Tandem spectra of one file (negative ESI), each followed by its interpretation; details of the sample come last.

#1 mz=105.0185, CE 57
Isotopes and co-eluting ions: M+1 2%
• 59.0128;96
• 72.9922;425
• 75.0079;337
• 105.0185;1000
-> Tentative composition C3H5O4-. Confidence 0.85. Eluted at 154 s.
Peak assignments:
105.0185 = C3H5O4- (precursor)
75.0079 = C2H3O3- (CH2O lost)
72.9922 = C2HO3- (CH4O lost)
59.0128 = C2H3O2- (CH2O2 lost)

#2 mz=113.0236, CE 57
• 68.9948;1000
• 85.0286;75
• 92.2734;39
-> The ion is C5H5O3-. Possibly formed in the source. Much of the strong signal is not assigned to this ion. The spectrum may be mixed. Eluted at 154 s.

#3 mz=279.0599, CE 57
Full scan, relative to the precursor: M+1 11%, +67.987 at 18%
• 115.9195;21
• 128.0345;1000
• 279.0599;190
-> Tentatively PyroGlu-Glu, O=C(O)CCC(NC(=O)C1CCC(=O)N1)C(=O)O or a related isomer (C10H14N2O6, [M+Na-2H]-). Class: Carboxylic acids and derivatives. This ion alone may not settle the call. Confidence 0.65. Eluted at 154 s.
Peak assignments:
279.0599 = C10H12N2NaO6- (precursor)
128.0345 = C5H6NO3-

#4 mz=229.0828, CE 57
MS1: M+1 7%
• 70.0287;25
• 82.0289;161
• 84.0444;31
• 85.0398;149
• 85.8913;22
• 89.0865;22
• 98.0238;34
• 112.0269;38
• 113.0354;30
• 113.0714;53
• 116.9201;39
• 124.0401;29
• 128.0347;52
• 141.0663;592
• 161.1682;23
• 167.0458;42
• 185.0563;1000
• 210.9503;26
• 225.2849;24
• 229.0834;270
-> [M-H]- of C9H14N2O5; probably CC(O)C(NC(=O)C1CCC(=O)N1)C(=O)O or a near isomer. Class: Carboxylic acids and derivatives. Confidence 0.72. Eluted at 154 s.
Peak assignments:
229.0834 = C9H13N2O5- (precursor)
185.0563 = C7H9N2O4- (C2H4O lost)
167.0458 = C7H7N2O3- (C2H6O2 lost)
141.0663 = C6H9N2O2- (C3H4O3 lost)
128.0347 = C5H6NO3-
113.0714 = C5H9N2O-
85.0398 = C3H5N2O-
82.0289 = C4H4NO-
Chance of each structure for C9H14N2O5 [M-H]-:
72% CC(O)C(NC(=O)C1CCC(=O)N1)C(=O)O
28% other

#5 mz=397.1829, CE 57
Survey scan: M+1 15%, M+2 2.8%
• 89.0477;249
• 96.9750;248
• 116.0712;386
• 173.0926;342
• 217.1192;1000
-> Candidate ion formulas, none certain: C16H33N2O5S2- (100% of fragment height). Losses from the precursor: C6H12O6 to 217.1192. Eluted at 155 s.

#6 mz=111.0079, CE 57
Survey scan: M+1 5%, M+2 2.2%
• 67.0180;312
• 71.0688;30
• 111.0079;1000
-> C5H3O3-; most likely C5H4O3 as [M-H]-. No structure assigned. This scan alone may not settle the call. Confidence 0.85. Eluted at 155 s.
Peak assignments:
111.0079 = C5H3O3- (precursor)
67.0180 = C4H3O- (CO2 lost)
Chance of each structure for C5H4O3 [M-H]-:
32% 3-Furoic acid, O=C(O)c1ccoc1
5% 5-oxo-2H-furan-3-carbaldehyde, O=CC1=CC(=O)OC1
4% 2-Furoic acid, O=C(O)c1ccco1
59% other

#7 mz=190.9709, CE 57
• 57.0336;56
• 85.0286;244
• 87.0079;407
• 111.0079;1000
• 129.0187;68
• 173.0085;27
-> Unassigned. The spectrum may be mixed. Eluted at 155 s.

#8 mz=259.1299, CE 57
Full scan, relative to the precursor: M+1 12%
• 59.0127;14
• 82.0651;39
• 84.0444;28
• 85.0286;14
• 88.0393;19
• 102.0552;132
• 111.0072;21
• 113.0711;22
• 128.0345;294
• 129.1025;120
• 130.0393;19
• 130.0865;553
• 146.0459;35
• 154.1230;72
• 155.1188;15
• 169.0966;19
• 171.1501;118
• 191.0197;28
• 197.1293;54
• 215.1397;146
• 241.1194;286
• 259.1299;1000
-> Tentatively Leu-Glu, CC(C)CC(N)C(=O)NC(CCC(=O)O)C(=O)O or a related isomer (C11H20N2O5, [M-H]-). Class: Carboxylic acids and derivatives. Confidence 0.69. Eluted at 155 s.
Peak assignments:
259.1299 = C11H19N2O5- (precursor)
241.1194 = C11H17N2O4- (H2O lost)
215.1397 = C10H19N2O3- (CO2 lost)
197.1293 = C10H17N2O2- (CH2O3 lost)
171.1501 = C9H19N2O- (C2O4 lost)
154.1230 = C9H16NO-
146.0459 = C5H8NO4-
130.0865 = C6H12NO2-
129.1025 = C6H13N2O-
128.0345 = C5H6NO3-
102.0552 = C4H8NO2-
84.0444 = C4H6NO-
82.0651 = C5H8N-
Chance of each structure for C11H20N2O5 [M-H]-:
10% Leu-Glu, CC(C)CC(N)C(=O)NC(CCC(=O)O)C(=O)O
7% Isoleucylglutamate, CCC(C)C(N)C(=O)NC(CCC(=O)O)C(=O)O
83% other

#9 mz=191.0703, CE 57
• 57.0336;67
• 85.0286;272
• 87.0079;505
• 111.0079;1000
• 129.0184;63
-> Candidate ion formulas, none certain: C11H11O3- (84% of fragment height). If right, neutral C11H12O3, [M-H]-. Assuming C11H11O3-: fragments: 111.0079 C5H3O3-, 87.0079 C3H3O3-, 85.0286 C4H5O2-, 57.0336 C3H5O-. The spectrum may be mixed. Eluted at 156 s.

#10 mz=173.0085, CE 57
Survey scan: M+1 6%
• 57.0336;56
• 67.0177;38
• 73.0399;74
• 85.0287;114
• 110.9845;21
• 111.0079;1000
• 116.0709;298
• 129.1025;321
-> C6H5O6-; most likely C6H6O6 as [M-H]-. No structure assigned. Confidence 0.86. Eluted at 156 s.
Peak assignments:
111.0079 = C5H3O3- (CH2O3 lost)
85.0287 = C4H5O2- (C2O4 lost)
57.0336 = C3H5O-
Chance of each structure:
7% Citric acid, O=C(O)CC(O)(CC(=O)O)C(=O)O as [M-H-H2O]-
5% 4-hydroxy-2,6-dioxooxane-4-carboxylic acid, O=C1CC(O)(C(=O)O)CC(=O)O1 as [M-H]- (in silico)
4% Aconitic acid, O=C(O)C=C(CC(=O)O)C(=O)O as [M-H]-
3% 3,4-dihydroxyhexa-2,4-dienedioic acid, O=C(O)C=C(O)C(O)=CC(=O)O as [M-H]-
81% other

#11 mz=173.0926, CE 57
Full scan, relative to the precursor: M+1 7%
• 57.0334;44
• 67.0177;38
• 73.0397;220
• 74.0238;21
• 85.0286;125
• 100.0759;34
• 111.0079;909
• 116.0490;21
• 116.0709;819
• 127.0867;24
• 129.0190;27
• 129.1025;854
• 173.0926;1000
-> Tentatively Gly-Val, CC(C)C(NC(=O)CN)C(=O)O or a related isomer (C7H14N2O3, [M-H]-). Class: Carboxylic acids and derivatives. Confidence 0.69. Eluted at 156 s.
Peak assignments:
173.0926 = C7H13N2O3- (precursor)
129.1025 = C6H13N2O- (CO2 lost)
116.0709 = C5H10NO2- (C2H3NO lost)
85.0286 = C4H5O2- (C3H8N2O lost)
73.0397 = C2H5N2O-
67.0177 = C4H3O-
57.0334 = C3H5O-
Chance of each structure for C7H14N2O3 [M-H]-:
69% Gly-Val, CC(C)C(NC(=O)CN)C(=O)O
4% Glycylnorvaline, CCCC(NC(=O)CN)C(=O)O
27% other

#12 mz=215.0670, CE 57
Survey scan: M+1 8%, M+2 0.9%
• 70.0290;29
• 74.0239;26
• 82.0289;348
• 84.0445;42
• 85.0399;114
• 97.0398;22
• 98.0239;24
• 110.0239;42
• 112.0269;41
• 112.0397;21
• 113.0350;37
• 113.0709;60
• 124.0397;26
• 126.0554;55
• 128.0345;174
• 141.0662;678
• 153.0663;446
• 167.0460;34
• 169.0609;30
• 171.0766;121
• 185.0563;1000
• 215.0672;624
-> [M-H]- of C8H12N2O5; probably O=C1CCC(C(=O)NC(CO)C(=O)O)N1 or a near isomer. Class: Carboxylic acids and derivatives. Confidence 0.72. Eluted at 157 s.
Peak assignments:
215.0672 = C8H11N2O5- (precursor)
185.0563 = C7H9N2O4- (CH2O lost)
171.0766 = C7H11N2O3- (CO2 lost)
153.0663 = C7H9N2O2- (CH2O3 lost)
141.0662 = C6H9N2O2- (C2H2O3 lost)
128.0345 = C5H6NO3- (C3H5NO2 lost)
126.0554 = C6H8NO2- (C2H3NO3 lost)
113.0709 = C5H9N2O-
110.0239 = C5H4NO2-
85.0399 = C3H5N2O-
84.0445 = C4H6NO-
82.0289 = C4H4NO-
Chance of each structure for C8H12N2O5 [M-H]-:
72% O=C1CCC(C(=O)NC(CO)C(=O)O)N1
28% other

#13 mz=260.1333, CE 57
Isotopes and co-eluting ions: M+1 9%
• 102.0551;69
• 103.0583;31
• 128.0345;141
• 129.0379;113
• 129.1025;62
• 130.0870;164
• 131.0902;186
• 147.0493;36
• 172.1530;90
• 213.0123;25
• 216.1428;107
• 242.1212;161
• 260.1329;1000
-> The ion is C11H19N2O5-. The selected precursor is its M+1 isotope peak. Eluted at 157 s.

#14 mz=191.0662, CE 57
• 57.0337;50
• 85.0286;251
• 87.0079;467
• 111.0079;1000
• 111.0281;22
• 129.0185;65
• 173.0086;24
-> Tentative composition C6H11N2O5-. Confidence 0.80. The spectrum may be mixed. Eluted at 157 s.
Peak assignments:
129.0185 = C5H5O4- (CH6N2O lost)
111.0079 = C5H3O3- (CH8N2O2 lost)
87.0079 = C3H3O3-
85.0286 = C4H5O2-
57.0337 = C3H5O-

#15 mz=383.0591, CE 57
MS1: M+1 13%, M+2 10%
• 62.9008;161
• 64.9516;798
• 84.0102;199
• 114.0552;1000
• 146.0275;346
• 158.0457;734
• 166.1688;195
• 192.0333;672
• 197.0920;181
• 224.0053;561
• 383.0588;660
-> Tentative composition C12H19N2O8S2-. Class: Carboxylic acids and derivatives. Confidence 0.83. Eluted at 159 s.
Peak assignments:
383.0588 = C12H19N2O8S2- (precursor)
224.0053 = C6H10NO4S2-
197.0920 = C9H13N2O3-
192.0333 = C6H10NO4S-
158.0457 = C6H8NO4-
146.0275 = C5H8NO2S-
114.0552 = C5H8NO2-
64.9516 = HS2-

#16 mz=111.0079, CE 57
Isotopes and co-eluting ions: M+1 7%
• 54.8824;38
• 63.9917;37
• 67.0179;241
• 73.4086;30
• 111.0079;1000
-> C5H3O3-; most likely C5H4O3 as [M-H]-. No structure assigned. This scan alone may not settle the call. Confidence 0.92. Eluted at 160 s.
Peak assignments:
111.0079 = C5H3O3- (precursor)
67.0179 = C4H3O- (CO2 lost)
Chance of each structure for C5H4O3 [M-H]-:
8% Citraconic anhydride, CC1=CC(=O)OC1=O
5% 2-Furoic acid, O=C(O)c1ccco1
4% 4-hydroxy-5-methylidenefuran-2-one, C=C1OC(=O)C=C1O
3% 3-Furoic acid, O=C(O)c1ccoc1
80% other

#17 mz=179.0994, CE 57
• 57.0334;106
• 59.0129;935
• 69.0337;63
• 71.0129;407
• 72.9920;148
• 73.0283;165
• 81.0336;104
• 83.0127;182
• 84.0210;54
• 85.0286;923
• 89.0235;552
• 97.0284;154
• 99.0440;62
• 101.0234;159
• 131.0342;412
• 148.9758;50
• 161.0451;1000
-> No annotation. The spectrum may be mixed. Eluted at 160 s.

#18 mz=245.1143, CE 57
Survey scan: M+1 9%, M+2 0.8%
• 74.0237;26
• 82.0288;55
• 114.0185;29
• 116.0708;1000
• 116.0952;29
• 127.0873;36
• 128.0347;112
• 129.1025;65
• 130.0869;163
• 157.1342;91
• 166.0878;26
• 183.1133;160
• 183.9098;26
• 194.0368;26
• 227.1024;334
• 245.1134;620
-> Tentatively Val-Glu, CC(C)C(N)C(=O)NC(CCC(=O)O)C(=O)O or a related isomer (C10H18N2O5, [M-H]-). Class: Carboxylic acids and derivatives. Confidence 0.54. Eluted at 160 s.
Peak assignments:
245.1134 = C10H17N2O5- (precursor)
227.1024 = C10H15N2O4- (H2O lost)
183.1133 = C9H15N2O2- (CH2O3 lost)
157.1342 = C8H17N2O- (C2O4 lost)
130.0869 = C6H12NO2-
129.1025 = C6H13N2O-
128.0347 = C5H6NO3-
116.0708 = C5H10NO2-
82.0288 = C4H4NO-
Chance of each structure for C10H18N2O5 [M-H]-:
54% Val-Glu, CC(C)C(N)C(=O)NC(CCC(=O)O)C(=O)O
46% other

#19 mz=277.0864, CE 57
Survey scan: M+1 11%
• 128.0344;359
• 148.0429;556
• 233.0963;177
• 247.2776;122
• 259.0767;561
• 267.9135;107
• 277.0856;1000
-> C10H17N2O5S-; most likely C10H18N2O5S as [M-H]-. No structure assigned. Class: Carboxylic acids and derivatives. Confidence 0.98. Eluted at 161 s.
Peak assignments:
277.0856 = C10H17N2O5S- (precursor)
233.0963 = C9H17N2O3S- (CO2 lost)
148.0429 = C5H10NO2S-
128.0344 = C5H6NO3-
Chance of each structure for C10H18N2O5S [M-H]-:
39% Met-Glu, CSCCC(N)C(=O)NC(CCC(=O)O)C(=O)O
6% Glu-Met, CSCCC(NC(=O)C(N)CCC(=O)O)C(=O)O
4% gamma-Glutamylmethionine, CSCCC(NC(=O)CCC(N)C(=O)O)C(=O)O
51% other

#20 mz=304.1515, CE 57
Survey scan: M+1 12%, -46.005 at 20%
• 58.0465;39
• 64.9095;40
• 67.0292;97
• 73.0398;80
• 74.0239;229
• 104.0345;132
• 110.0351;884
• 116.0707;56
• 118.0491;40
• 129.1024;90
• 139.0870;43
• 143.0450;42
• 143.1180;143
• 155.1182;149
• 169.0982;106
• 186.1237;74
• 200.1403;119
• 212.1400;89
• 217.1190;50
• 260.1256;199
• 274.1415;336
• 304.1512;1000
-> Tentative composition C12H22N3O6-. Confidence 0.51. Eluted at 161 s.
Peak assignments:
304.1512 = C12H22N3O6- (precursor)
274.1415 = C11H20N3O5- (CH2O lost)
260.1256 = C10H18N3O5- (C2H4O lost)
217.1190 = C9H17N2O4- (C3H5NO2 lost)
212.1400 = C10H18N3O2- (C2H4O4 lost)
186.1237 = C8H16N3O2-
169.0982 = C8H13N2O2-
155.1182 = C8H15N2O-
143.1180 = C7H15N2O-
143.0450 = C5H7N2O3-
139.0870 = C7H11N2O-
129.1024 = C6H13N2O-
118.0491 = C4H8NO3-
116.0707 = C5H10NO2-
110.0351 = C4H4N3O-
104.0345 = C3H6NO3-
74.0239 = C2H4NO2-
73.0398 = C2H5N2O-
67.0292 = C3H3N2-

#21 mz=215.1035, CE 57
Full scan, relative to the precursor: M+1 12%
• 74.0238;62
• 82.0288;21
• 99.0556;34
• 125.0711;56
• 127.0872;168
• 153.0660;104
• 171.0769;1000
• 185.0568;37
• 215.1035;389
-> [M-H]- of C9H16N2O4; probably prolylthreonine, CC(O)C(NC(=O)C1CCCN1)C(=O)O or a near isomer. Class: Carboxylic acids and derivatives. Confidence 0.74. Eluted at 162 s.
Peak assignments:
215.1035 = C9H15N2O4- (precursor)
171.0769 = C7H11N2O3- (C2H4O lost)
153.0660 = C7H9N2O2- (C2H6O2 lost)
127.0872 = C6H11N2O- (C3H4O3 lost)
125.0711 = C6H9N2O- (C3H6O3 lost)
74.0238 = C2H4NO2-
Chance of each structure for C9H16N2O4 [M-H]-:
74% prolylthreonine, CC(O)C(NC(=O)C1CCCN1)C(=O)O
26% other

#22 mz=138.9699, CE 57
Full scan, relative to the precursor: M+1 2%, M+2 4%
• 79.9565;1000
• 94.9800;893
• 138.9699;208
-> Likely Sulfoacetic acid, O=C(O)CS(=O)(=O)O (C2H4O5S, [M-H]-). Class: Organic sulfonic acids and derivatives. Confidence 0.80. Eluted at 162 s.
Peak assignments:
138.9699 = C2H3O5S- (precursor)
94.9800 = CH3O3S- (CO2 lost)
Chance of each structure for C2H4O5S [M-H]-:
80% Sulfoacetic acid, O=C(O)CS(=O)(=O)O
20% other

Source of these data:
Mass spectrometer: Thermo Q Exactive HF hybrid Orbitrap
Preparation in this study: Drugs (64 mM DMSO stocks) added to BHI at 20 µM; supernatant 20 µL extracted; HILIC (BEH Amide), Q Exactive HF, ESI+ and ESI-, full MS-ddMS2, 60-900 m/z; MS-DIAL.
Treatment: Amisulpride
Run type: medium control
Dose: 20 µM
Medium: Brain Heart Infusion
Material: bacterial growth medium
Project: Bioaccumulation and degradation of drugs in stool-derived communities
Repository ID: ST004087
